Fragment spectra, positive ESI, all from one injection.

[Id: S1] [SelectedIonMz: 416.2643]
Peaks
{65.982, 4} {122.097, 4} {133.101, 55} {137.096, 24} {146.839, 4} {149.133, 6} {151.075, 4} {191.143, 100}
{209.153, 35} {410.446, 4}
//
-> Peaks explained: 209.153 C13H21O2+, 191.143 C13H19O+, 151.075 C9H11O2+, 149.133 C11H17+, 137.096 C9H13O+, 133.101 C10H13+. Ion C21H38NO7+, likely [M+NH4]+ of C21H34O7; structure open. Estimated probability 0.73. Elutes at 286 s.

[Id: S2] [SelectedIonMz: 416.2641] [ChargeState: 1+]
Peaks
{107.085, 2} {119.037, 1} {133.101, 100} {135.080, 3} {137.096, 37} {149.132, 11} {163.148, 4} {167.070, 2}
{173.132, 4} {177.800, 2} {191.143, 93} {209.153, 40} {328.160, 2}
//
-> Fragment formulas: 209.153 C13H21O2+, 191.143 C13H19O+, 133.101 C10H13+. Ion C21H38NO7+, likely [M+NH4]+ of C21H34O7; structure open. Estimated probability 0.74. Elutes at 281 s.

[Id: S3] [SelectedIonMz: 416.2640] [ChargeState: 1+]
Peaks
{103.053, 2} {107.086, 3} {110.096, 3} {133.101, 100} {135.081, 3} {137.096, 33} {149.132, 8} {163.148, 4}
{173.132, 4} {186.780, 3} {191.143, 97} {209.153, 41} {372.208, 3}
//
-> Fragments: 209.153 C13H21O2+, 191.143 C13H19O+, 137.096 C9H13O+, 133.101 C10H13+. Ion C21H38NO7+, likely [M+NH4]+ of C21H34O7; structure open. Estimated probability 0.74. Elutes at 282 s.

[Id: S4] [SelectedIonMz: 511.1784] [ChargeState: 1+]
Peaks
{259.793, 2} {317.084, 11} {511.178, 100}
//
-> Ion C22H32NaO12+, likely [M+Na]+ of C22H32O12; structure open. A better scan would help confirm this. Estimated probability 0.92. Elutes at 290 s.

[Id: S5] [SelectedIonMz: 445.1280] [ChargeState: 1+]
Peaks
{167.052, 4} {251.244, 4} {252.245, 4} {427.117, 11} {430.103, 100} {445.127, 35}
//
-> Mass differences fit H2O to 427.117. Ion formula probably C26H21O7+. Estimated probability 0.62. Elutes at 295 s.

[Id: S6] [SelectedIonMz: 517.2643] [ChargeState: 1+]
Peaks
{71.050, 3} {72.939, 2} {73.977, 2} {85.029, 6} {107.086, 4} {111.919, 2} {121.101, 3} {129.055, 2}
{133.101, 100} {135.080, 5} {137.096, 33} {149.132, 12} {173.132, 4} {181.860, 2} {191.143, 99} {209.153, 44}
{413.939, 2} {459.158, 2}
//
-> Fragments: 209.153 C13H21O2+, 191.143 C13H19O+, 149.132 C11H17+, 137.096 C9H13O+, 133.101 C10H13+, 85.029 C4H5O2+. [M+H]+ of C25H40O11; a weak lead is Gusanlungionoside A, CC1=CC(=O)CC(C)(C)C1C=CC(C)OC1OC(CO)C(O)C(O)C1OC1OC(C)C(O)C(O)C1O or something close to it. Estimated probability 0.51. Elutes at 269 s.
Possible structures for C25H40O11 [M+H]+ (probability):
- Gusanlungionoside A, CC1=CC(=O)CC(C)(C)C1C=CC(C)OC1OC(CO)C(O)C(O)C1OC1OC(C)C(O)C(O)C1O 6%
- Eriojaposide B, CC1=CC(=O)CC(C)(C)C1C=CC(C)OC1OC(COC2OC(C)C(O)C(O)C2O)C(O)C(O)C1O 4%
- not listed 90%

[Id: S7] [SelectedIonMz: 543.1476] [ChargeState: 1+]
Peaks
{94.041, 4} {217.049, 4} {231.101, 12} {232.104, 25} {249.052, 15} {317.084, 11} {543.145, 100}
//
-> Main product ions: 249.052 C14H10NaO3+, 231.101 C14H15O3+. Ion C25H28NaO12+, likely [M+Na]+ of C25H28O12; structure open. Estimated probability 0.97. Elutes at 294 s.

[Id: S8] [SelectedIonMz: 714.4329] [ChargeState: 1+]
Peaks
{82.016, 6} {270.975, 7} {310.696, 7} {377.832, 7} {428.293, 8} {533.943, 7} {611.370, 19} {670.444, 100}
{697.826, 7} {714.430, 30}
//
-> Mass differences fit CO2 to 670.444. Peaks explained: 670.444 C41H61NNaO5+, 611.370 C38H52NaO5+, 428.293 C28H39NNaO+. Ion formula probably C42H61NNaO7+. Estimated probability 0.65. Elutes at 274 s.

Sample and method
Sample origin: Phormium tenax
MS platform: Orbitrap Fusion
This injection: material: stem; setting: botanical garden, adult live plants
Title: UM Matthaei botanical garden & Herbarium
